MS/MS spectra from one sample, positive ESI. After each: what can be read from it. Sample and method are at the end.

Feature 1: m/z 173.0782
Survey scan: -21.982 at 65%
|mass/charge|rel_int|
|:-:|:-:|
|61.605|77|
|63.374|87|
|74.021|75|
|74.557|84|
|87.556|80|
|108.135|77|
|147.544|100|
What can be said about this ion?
The ion is C6H14NaO4+. This ion alone may not settle the call. Much of the strong signal is not assigned to this ion. Retention time: 564 s. Energy setting: 50.

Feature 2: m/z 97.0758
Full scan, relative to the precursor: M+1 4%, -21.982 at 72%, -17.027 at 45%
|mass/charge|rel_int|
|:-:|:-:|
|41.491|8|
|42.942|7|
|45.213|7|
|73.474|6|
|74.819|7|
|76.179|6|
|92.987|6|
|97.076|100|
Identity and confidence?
The ion is C5H9N2+. A better scan would help confirm this. Retention time: 564 s. Energy setting: 50.

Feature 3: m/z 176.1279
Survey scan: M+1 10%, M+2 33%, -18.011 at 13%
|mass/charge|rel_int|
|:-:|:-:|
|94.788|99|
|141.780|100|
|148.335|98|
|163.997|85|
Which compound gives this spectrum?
Best ion formula, uncertain: C8H18NO3+. A better scan would help confirm this. Much of the strong signal is not assigned to this ion. Retention time: 564 s. Energy setting: 50.

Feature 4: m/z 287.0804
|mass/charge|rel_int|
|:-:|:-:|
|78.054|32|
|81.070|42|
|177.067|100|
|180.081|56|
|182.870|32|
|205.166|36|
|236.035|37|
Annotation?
Likely CCC1(COP(C)(=O)OC)COP(C)(=O)OC1 (C9H20O6P2, [M+H]+). Retention time: 564 s. Energy setting: 50.

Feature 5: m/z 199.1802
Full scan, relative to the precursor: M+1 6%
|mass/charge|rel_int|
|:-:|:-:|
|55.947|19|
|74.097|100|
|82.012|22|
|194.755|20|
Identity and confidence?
C11H23N2O+; most likely C11H22N2O as [M+H]+. No structure assigned. Retention time: 565 s. Energy setting: 50.
Assigned peaks: 74.097 C4H12N+

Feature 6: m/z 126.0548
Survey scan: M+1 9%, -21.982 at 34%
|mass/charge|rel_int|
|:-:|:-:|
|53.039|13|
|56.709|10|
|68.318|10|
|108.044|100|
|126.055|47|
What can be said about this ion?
C6H8NO2+; most likely C6H7NO2 as [M+H]+. No structure assigned. Retention time: 565 s. Energy setting: 50.
Assigned peaks: 126.055 C6H8NO2+ precursor | 108.044 C6H6NO+ | 53.039 C4H5+

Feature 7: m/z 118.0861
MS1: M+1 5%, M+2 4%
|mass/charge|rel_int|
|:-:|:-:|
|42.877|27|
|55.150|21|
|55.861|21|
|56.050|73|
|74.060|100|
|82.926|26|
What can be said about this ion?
The ion is C5H12NO2+. Retention time: 565 s. Energy setting: 50.
Assigned peaks: 74.060 C3H8NO+ | 56.050 C3H6N+

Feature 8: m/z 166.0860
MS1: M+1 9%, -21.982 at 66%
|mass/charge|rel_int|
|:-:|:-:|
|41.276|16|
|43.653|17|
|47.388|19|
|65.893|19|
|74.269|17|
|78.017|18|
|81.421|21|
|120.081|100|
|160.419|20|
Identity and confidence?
C9H12NO2+; most likely C9H11NO2 as [M+H]+. No structure assigned. Much of the strong signal is not assigned to this ion. Retention time: 565 s. Energy setting: 50.

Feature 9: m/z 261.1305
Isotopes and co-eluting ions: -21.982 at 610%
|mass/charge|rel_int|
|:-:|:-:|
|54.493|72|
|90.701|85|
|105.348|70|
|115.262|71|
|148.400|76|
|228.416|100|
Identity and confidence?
The ion is C10H22NaO6+. This ion alone may not settle the call. Much of the strong signal is not assigned to this ion. Retention time: 565 s. Energy setting: 50.

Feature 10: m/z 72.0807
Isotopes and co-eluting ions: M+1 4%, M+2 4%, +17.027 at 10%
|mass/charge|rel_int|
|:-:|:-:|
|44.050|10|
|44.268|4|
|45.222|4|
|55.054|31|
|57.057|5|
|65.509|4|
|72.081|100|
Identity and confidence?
C4H10N+; most likely C4H9N as [M+H]+. No structure assigned. Retention time: 565 s. Energy setting: 50.
Chance of each structure: Pyrrolidine, C1CCNC1 as [M+H]+: 21% | 1-amino-2-methylpropan-2-ol, CC(C)(O)CN as [M+H-H2O]+: 5% | not listed: 74%
Assigned peaks: 72.081 C4H10N+ precursor | 55.054 C4H7+ | 44.050 C2H6N+

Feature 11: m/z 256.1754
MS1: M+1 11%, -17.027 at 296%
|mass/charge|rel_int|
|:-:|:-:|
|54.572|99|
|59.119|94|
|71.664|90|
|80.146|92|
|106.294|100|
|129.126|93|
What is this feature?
Best ion formula, uncertain: C10H26NO6+. This ion alone may not settle the call. Much of the strong signal is not assigned to this ion. Retention time: 566 s. Energy setting: 50.

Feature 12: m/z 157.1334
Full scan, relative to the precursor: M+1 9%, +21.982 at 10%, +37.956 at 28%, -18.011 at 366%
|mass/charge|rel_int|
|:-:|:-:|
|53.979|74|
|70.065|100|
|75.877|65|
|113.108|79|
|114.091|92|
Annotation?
C8H17N2O+; most likely C8H16N2O as [M+H]+. No structure assigned. Retention time: 566 s. Energy setting: 50.
Assigned peaks: 114.091 C6H12NO+ | 113.108 C6H13N2+ | 70.065 C4H8N+

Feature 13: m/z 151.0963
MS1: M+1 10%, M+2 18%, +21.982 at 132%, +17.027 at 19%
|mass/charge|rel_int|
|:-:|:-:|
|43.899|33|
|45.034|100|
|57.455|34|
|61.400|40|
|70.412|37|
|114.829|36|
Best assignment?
The ion is C6H15O4+. A better scan would help confirm this. Much of the strong signal is not assigned to this ion. Retention time: 566 s. Energy setting: 50.

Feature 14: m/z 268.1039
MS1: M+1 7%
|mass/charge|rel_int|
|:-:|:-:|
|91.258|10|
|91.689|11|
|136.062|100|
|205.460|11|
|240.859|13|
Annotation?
The ion is C10H14N5O4+. A better scan would help confirm this. Retention time: 567 s. Energy setting: 50.
Chance of each structure for C10H13N5O4 [M+H]+: 2-(hydroxymethyl)-5-(2-imino-1H-purin-9-yl)oxolane-3,4-diol, N=c1nc2c(c[nH]1)ncn2C1OC(CO)C(O)C1O: 12% | Adenosine, Nc1ncnc2c1ncn2C1OC(CO)C(O)C1O: 4% | 2-(6-aminopurin-9-yl)oxane-3,4,5-triol, Nc1ncnc2c1ncn2C1OCC(O)C(O)C1O: 4% | not listed: 80%
Assigned peaks: 136.062 C5H6N5+

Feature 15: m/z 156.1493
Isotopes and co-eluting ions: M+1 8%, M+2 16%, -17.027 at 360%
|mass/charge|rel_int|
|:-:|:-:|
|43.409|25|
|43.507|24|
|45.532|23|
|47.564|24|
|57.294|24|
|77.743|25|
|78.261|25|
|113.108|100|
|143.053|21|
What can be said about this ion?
The ion is C8H18N3+. A better scan would help confirm this. Much of the strong signal is not assigned to this ion. Retention time: 567 s. Energy setting: 50.

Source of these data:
Species: Homo sapiens (uninfected)
Mass spectrometer: Thermo Orbitrap Exploris 240
Dose: 41 µM
Material: red blood cells
Health: uninfected
Time: 12 h
Sample: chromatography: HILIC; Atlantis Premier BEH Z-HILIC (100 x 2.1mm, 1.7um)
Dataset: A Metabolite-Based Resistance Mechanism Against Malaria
